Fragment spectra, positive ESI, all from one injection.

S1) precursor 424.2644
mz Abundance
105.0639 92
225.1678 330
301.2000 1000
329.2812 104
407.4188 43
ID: Tentative formulas, best first: C22H38N3O3S+ (score 0.11, explains 64%). Elutes at 8.7 min.

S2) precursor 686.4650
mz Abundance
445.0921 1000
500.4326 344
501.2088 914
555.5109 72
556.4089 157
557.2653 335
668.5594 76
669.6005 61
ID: The ion is C40H64NO8+. This scan alone may not settle the call. Much of the strong signal is not assigned to this ion. Elutes at 9.7 min.

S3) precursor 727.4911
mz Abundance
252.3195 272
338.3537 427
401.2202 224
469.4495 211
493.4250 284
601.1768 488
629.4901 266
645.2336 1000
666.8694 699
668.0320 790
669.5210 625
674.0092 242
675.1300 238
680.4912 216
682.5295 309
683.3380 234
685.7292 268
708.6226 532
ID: Tentative composition C42H67N2O8+. This ion alone may not settle the call. Much of the strong signal is not assigned to this ion. Elutes at 9.8 min.

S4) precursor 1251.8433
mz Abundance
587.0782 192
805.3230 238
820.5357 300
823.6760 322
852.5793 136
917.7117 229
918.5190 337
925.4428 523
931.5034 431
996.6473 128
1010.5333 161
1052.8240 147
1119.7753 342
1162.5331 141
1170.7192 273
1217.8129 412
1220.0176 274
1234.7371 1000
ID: Tentative composition C63H112N12NaO12+. This ion alone may not settle the call. Much of the strong signal is not assigned to this ion. Elutes at 16.6 min.

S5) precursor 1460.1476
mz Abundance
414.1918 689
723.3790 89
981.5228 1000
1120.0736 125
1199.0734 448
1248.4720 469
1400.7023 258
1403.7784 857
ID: Tentative composition C82H161N2O14P2+. This ion alone may not settle the call. Much of the strong signal is not assigned to this ion. Elutes at 23.2 min.

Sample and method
Species: Homo sapiens
Instrument: LTQ Orbitrap Velos
Study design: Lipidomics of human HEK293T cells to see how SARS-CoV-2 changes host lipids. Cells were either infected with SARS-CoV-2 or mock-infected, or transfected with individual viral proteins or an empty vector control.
Material: cells
Strain: HEK293T
Time: 48 h
Treatment: viral protein NSP2 plasmid
Dataset: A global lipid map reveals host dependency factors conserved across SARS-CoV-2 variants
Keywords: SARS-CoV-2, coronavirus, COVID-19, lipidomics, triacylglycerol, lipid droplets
